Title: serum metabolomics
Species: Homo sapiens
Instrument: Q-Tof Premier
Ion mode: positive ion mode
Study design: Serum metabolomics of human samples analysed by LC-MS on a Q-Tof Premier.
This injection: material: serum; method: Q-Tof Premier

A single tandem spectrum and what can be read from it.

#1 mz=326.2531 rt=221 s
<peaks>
(59.0507 | 1000) C3H7O+
(71.0849 | 47) C5H11+
(73.0643 | 167) C4H9O+
(80.9763 | 118)
(87.0826 | 65)
(91.0532 | 119)
(98.9865 | 293)
(103.0757 | 380) C5H11O2+
(115.0749 | 59) C6H11O2+
(117.0878 | 195)
(124.9958 | 46)
(152.0622 | 85)
(161.1184 | 365) C8H17O3+ (C7H19NO3 lost)
(170.1023 | 72)
(174.9910 | 119)
(193.1452 | 86) C9H21O4+ (C6H15NO2 lost)
(219.1483 | 61)
(219.1603 | 92)
(228.0319 | 84)
(277.1947 | 46)
(308.1714 | 49)
(309.2203 | 463)
</peaks>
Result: Best ion formula, uncertain: C15H36NO6+. Estimated probability 0.83.
Chance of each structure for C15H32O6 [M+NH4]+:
  37% PPG (5), CC(O)COC(C)COC(C)COC(C)COC(C)CO
  63% not listed
